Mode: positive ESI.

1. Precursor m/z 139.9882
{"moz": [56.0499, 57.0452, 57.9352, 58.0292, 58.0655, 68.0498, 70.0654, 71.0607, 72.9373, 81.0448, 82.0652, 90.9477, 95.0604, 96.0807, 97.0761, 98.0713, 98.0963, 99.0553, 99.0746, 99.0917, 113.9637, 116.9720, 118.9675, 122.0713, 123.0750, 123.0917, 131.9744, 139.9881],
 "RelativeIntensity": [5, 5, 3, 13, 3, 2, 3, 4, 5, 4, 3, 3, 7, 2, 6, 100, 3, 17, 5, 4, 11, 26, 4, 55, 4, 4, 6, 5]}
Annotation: No confident formula. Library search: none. Retention time: 365 s.

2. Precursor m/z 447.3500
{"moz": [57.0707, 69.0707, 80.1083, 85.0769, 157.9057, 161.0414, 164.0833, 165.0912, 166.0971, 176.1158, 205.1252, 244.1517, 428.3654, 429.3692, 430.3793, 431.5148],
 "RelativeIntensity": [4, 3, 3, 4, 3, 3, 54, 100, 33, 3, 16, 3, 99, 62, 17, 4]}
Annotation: C28H47O4+; most likely C28H46O4 as [M+H]+. No structure assigned. Some main peaks are unassigned, so the spectrum may be mixed. Retention time: 366 s.

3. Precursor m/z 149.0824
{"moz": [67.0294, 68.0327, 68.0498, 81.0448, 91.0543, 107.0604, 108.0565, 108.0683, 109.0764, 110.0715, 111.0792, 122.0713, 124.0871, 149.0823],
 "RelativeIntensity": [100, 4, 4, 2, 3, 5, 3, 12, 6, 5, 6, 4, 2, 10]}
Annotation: C7H9N4+; most likely C7H8N4 as [M+H]+. No structure assigned. Retention time: 367 s.
Peaks: 149.0823 C7H9N4+ (precursor) | 122.0713 C6H8N3+ loss of HCN | 110.0715 C5H8N3+ loss of C2HN | 109.0764 C6H9N2+ loss of CN2 | 107.0604 C6H7N2+ loss of CH2N2 | 67.0294 C3H3N2+ loss of C4H6N2
Chance of each structure for C7H8N4 [M+H]+: 40% (2,6-dimethylpyrimidin-4-yl)cyanamide, Cc1cc(NC#N)nc(C)n1 | 14% (4,6-Dimethylpyrimidin-2-yl)cyanamide, Cc1cc(C)nc(NC#N)n1 | 10% 5,7-dimethyl-[1,2,4]triazolo[1,5-a]pyrimidine, Cc1cc(C)n2ncnc2n1 | 36% other

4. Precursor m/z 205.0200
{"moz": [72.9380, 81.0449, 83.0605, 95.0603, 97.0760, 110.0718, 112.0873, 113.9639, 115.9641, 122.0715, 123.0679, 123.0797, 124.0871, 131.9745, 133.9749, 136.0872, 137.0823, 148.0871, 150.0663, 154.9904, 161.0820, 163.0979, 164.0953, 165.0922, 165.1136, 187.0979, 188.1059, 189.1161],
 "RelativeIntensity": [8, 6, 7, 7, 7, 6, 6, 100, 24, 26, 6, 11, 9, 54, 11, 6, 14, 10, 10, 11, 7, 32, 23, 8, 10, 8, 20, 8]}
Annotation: No confident formula. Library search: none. Retention time: 370 s.

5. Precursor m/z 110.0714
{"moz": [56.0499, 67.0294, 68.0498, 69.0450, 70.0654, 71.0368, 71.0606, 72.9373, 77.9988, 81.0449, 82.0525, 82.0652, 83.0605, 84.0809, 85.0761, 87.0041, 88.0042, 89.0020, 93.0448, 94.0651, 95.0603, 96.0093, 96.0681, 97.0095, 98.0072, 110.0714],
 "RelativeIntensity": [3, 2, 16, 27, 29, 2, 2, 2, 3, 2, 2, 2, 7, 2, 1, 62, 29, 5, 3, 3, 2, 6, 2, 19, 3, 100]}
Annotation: Composition C5H8N3+; not identified further. A better scan would help confirm this. Retention time: 372 s.

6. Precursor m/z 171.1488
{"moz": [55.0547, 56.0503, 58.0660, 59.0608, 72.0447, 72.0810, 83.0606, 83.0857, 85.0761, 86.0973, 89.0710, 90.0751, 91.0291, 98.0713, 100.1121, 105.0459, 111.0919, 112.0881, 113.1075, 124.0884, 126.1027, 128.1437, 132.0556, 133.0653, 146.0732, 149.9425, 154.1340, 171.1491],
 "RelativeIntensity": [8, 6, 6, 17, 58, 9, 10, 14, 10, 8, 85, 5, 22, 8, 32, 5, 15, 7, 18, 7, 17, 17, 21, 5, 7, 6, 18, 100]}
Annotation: C9H19N2O+; most likely C9H18N2O as [M+H]+. No structure assigned. Retention time: 373 s.
Peaks: 171.1491 C9H19N2O+ (precursor) | 128.1437 C8H18N+ loss of HNCO | 113.1075 C6H13N2+ loss of C3H6O | 111.0919 C6H11N2+ loss of C3H8O | 100.1121 C6H14N+ loss of C3H5NO | 89.0710 C3H9N2O+ loss of C6H10 | 86.0973 C5H12N+ loss of C4H7NO | 85.0761 C4H9N2+ loss of C5H10O | 83.0857 C6H11+ loss of C3H8N2O | 83.0606 C4H7N2+ loss of C5H12O | 72.0810 C4H10N+ loss of C5H9NO | 72.0447 C3H6NO+ loss of C6H13N | 59.0608 C2H7N2+ | 58.0660 C3H8N+ | 56.0503 C3H6N+ | 55.0547 C4H7+

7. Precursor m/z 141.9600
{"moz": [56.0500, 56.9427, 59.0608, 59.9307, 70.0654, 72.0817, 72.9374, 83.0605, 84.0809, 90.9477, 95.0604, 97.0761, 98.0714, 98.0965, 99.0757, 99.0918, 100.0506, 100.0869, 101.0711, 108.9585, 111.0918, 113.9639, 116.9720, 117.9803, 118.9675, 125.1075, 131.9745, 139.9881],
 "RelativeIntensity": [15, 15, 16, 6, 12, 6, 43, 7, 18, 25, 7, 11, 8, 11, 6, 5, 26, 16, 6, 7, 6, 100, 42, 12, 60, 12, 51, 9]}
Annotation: No confident formula. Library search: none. Retention time: 377 s.

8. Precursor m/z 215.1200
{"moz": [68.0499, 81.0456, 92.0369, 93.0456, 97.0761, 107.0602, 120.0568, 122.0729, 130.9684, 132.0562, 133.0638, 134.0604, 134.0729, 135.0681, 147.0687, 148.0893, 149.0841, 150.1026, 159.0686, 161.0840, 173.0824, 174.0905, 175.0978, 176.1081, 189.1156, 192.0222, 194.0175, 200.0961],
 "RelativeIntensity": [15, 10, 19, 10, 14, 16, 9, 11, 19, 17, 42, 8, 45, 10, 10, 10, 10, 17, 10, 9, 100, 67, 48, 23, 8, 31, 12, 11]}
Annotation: Small ions: 97.0761 C5H9N2+, 81.0456 C4H5N2+, 68.0499 C4H6N+. No confident formula. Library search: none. Retention time: 392 s.

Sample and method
Source: Mus musculus
Instrument: Q Exactive
Genotype: Ldlr knockout
Health: healthy
Treatment: air (control)
Material: feces
Method: RPLC positive mode Q Exactive
Medium: high-fat diet
Time: age 13 weeks
Dataset: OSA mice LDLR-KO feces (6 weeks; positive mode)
